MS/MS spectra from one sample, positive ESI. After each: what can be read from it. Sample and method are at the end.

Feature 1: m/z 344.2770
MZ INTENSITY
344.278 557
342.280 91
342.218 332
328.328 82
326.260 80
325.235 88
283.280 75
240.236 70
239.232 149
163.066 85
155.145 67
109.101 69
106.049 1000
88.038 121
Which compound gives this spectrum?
Tentative composition C19H38NO4+. Likely class: Carboxylic acids and derivatives. Elutes at 5.9 min.

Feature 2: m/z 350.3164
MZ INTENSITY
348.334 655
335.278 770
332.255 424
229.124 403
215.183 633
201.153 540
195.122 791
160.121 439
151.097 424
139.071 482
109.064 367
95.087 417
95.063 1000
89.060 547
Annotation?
By mass alone: 95.087 C7H11+, 89.060 C4H9O2+. Elutes at 5.9 min.

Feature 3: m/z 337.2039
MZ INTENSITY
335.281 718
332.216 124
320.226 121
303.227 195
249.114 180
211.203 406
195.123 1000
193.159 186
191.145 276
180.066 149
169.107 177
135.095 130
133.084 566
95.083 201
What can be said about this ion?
Tentative composition C16H33O5S+. This scan alone may not settle the call. Much of the strong signal is not assigned to this ion. Elutes at 6.0 min.

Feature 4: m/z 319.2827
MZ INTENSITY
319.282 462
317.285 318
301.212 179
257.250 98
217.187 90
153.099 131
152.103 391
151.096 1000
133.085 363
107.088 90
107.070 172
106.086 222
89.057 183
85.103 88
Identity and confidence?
Likely formula C18H38O4 ([M+H]+, ion C18H39O4+). Elutes at 6.0 min.
Ranked candidates for C18H38O4 [M+H]+: 0.18 Triethylene Glycol Monododecyl Ether, CCCCCCCCCCCCOCCOCCOCCO | 0.82 something else

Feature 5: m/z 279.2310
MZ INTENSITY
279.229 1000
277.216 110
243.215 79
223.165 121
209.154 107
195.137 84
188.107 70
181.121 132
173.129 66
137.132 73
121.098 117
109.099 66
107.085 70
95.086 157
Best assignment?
Ion formula C18H31O2+; adduct and structure open. Elutes at 6.0 min.

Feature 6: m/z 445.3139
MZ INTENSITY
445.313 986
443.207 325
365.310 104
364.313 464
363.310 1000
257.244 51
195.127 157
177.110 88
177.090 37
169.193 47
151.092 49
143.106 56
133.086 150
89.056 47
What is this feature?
Likely formula C22H46O7 ([M+Na]+, ion C22H46NaO7+). Another ion of the same compound would help confirm this. Elutes at 6.0 min.

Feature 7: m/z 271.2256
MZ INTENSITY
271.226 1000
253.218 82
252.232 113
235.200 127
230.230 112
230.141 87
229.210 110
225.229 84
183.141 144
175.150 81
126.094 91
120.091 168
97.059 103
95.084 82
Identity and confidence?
Ion formula C16H31O3+; adduct and structure open. This scan alone may not settle the call. Elutes at 6.0 min.

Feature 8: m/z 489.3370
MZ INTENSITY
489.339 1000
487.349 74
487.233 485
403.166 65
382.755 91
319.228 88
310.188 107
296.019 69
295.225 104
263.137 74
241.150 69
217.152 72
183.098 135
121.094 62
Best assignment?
Tentative composition C24H50NaO8+. Another ion of the same compound would help confirm this. Elutes at 6.0 min.

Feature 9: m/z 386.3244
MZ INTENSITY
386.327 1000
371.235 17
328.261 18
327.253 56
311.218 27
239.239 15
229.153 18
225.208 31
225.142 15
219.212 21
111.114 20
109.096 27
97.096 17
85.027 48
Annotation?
Tentative composition C22H44NO4+. This scan alone may not settle the call. Elutes at 6.0 min.

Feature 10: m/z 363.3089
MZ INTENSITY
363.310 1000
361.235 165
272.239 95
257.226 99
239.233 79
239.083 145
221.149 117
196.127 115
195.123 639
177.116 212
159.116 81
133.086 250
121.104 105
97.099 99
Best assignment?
Likely 3,6,9,12-Tetraoxatetracosan-1-ol, CCCCCCCCCCCCOCCOCCOCCOCCO or a close isomer (C20H42O5, [M+H]+). Elutes at 6.0 min.

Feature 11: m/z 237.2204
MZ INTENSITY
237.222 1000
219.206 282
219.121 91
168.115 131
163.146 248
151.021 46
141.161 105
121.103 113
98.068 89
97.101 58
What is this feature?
Ion formula C16H29O+; adduct and structure open. Elutes at 6.0 min.

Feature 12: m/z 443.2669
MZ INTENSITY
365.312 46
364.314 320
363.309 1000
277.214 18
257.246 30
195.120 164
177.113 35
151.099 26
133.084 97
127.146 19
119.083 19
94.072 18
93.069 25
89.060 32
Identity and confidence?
Likely CCCCCCCCCCCCOCCOCCOCCOCCOS(=O)(=O)O or a close isomer (C20H42O8S, [M+H]+). Likely class: Organic sulfuric acids and derivatives. Elutes at 6.0 min.
Ranked candidates for C20H42O8S [M+H]+: 0.74 CCCCCCCCCCCCOCCOCCOCCOCCOS(=O)(=O)O | 0.26 something else

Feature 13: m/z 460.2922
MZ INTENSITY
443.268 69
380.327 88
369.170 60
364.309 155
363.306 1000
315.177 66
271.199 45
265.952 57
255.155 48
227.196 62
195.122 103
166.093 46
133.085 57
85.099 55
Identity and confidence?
Ion formula C20H46NO8S+; adduct and structure open. This scan alone may not settle the call. Much of the strong signal is not assigned to this ion. Elutes at 6.0 min.

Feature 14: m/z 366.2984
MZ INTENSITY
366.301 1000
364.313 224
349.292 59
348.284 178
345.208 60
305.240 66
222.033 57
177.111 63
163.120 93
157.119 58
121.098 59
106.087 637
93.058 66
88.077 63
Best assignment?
Likely the lipid FA 18:3 amide of diethanolamine (C22H39NO3, [M+H]+). Elutes at 6.0 min.

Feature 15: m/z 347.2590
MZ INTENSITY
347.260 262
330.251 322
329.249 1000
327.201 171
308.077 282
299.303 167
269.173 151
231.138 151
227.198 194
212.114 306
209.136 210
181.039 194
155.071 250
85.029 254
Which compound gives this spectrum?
Tentative composition C19H39O3S+. This scan alone may not settle the call. Elutes at 6.0 min.

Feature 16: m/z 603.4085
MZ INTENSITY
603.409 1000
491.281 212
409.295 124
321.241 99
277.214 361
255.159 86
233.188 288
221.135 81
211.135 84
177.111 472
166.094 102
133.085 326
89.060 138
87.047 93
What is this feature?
Tentative composition C32H59O10+. Elutes at 6.1 min.
Ranked candidates for C32H58O10 [M+H]+: 0.15 Igepal CA, CC(C)(C)CC(C)(C)c1ccc(OCCOCCOCCOCCOCCOCCOCCOCCOCCO)cc1 | 0.12 CCCCCCCCc1ccc(OCCOCCOCCOCCOCCOCCOCCOCCOCCO)cc1 | 0.06 CC(C)CCCCCc1ccc(OCCOCCOCCOCCOCCOCCOCCOCCOCCO)cc1 | 0.04 CCCCCCCCCCc1ccc(OC(O)COCCOCCOCCOCCOCCOCCOCCO)cc1 | 0.03 CCCCCCCCCCC(O)(COCCOCCOCCOCCOCCOCCOCCO)Oc1ccccc1 | 0.60 something else

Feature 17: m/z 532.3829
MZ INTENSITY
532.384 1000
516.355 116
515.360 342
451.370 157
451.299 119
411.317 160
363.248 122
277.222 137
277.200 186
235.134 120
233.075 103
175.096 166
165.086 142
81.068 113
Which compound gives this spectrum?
Ion formula C28H54NO8+; adduct and structure open. This scan alone may not settle the call. Elutes at 6.1 min.

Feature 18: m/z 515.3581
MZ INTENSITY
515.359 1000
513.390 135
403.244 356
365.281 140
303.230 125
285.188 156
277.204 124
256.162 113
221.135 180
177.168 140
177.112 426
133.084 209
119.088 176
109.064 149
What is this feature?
Tentative composition C28H51O8+. This scan alone may not settle the call. Elutes at 6.1 min.

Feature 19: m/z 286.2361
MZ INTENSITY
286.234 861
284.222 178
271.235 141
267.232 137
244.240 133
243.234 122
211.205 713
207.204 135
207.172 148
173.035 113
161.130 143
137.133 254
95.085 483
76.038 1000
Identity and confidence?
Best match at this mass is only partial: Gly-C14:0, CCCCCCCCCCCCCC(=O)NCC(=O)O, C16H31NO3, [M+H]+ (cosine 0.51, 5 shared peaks). Ranked ion formulas (unconfirmed): C16H32NO3+ 0.93. Top candidate: [M+H]+ of C16H31NO3. Mass differences fit C2H5NO2 to 211.205. By mass alone: 137.133 C10H17+, 95.085 C7H11+, 76.038 C2H6NO2+. Elutes at 6.2 min.

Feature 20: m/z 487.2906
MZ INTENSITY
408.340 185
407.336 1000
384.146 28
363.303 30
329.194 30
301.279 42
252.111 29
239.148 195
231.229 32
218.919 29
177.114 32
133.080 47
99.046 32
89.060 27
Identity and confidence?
Tentative composition C22H47O9S+. Another ion of the same compound would help confirm this. Elutes at 6.2 min.

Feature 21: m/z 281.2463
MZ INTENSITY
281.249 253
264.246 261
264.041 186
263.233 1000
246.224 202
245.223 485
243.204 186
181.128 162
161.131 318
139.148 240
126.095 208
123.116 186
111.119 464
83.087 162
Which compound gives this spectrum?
Ion formula C18H33O2+; adduct and structure open. Elutes at 6.2 min.

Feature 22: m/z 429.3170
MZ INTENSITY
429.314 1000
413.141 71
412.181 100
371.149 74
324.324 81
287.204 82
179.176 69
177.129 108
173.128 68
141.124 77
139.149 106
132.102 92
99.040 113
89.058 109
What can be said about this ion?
Tentative composition C22H46NaO6+. Another ion of the same compound would help confirm this. Elutes at 6.2 min.

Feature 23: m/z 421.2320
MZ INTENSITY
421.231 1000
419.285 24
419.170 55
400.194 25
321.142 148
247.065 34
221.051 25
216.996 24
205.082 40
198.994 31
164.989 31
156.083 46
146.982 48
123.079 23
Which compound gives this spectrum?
[M+Na]+ of C18H39O7P; best candidate, uncertain: Tri(butoxyethyl)phosphate, CCCCOCCOP(=O)(OCCOCCCC)OCCOCCCC. Elutes at 6.2 min.

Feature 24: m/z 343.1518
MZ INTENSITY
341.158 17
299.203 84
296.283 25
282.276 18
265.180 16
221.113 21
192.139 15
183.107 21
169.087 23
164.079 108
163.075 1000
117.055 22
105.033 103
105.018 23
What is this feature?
Likely Di(propylene glycol) dibenzoate, CC(COCC(C)OC(=O)c1ccccc1)OC(=O)c1ccccc1 or a close isomer (C20H22O5, [M+H]+). This scan alone may not settle the call. Elutes at 6.2 min.
Ranked candidates for C20H22O5 [M+H]+: 0.47 Di(propylene glycol) dibenzoate, CC(COCC(C)OC(=O)c1ccccc1)OC(=O)c1ccccc1 | 0.07 2-(2-benzoyloxypropoxy)propyl benzoate, CC(COC(=O)c1ccccc1)OCC(C)OC(=O)c1ccccc1 | 0.06 3-(3-benzoyloxypropoxy)propyl benzoate, O=C(OCCCOCCCOC(=O)c1ccccc1)c1ccccc1 | 0.40 something else

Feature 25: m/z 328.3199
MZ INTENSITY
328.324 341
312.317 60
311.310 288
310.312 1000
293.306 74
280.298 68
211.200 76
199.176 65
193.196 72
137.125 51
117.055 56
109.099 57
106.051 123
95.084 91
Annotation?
Likely formula C20H41NO2 ([M+H]+, ion C20H42NO2+). Elutes at 6.2 min.

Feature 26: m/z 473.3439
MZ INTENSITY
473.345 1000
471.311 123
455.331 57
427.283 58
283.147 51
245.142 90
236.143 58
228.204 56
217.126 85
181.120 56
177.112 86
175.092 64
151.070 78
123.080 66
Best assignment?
Tentative composition C26H49O7+. This scan alone may not settle the call. Elutes at 6.2 min.

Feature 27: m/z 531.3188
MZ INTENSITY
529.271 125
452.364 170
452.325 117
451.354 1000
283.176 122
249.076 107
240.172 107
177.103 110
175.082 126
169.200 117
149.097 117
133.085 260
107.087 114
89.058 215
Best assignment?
Tentative composition C24H51O10S+. This scan alone may not settle the call. Much of the strong signal is not assigned to this ion. Elutes at 6.2 min.

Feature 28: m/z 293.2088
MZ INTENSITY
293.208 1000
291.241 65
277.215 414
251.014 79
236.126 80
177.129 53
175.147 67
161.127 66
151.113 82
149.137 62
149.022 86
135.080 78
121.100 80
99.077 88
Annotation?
Ion formula C16H30NaO3+; adduct and structure open. Another ion of the same compound would help confirm this. Elutes at 6.2 min.

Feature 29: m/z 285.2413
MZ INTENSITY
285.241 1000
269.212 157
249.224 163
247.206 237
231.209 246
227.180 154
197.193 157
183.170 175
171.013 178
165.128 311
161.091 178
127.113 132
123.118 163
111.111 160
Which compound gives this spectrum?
Tentative composition C17H33O3+. This scan alone may not settle the call. Elutes at 6.3 min.

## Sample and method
Organism: Homo sapiens
Mass spectrometer: maXis
Preparation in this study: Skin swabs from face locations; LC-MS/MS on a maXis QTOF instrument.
Run details: material: facial skin swab; treatment: Colgate facial cleanser; time: day 14, 84 hours after use
Data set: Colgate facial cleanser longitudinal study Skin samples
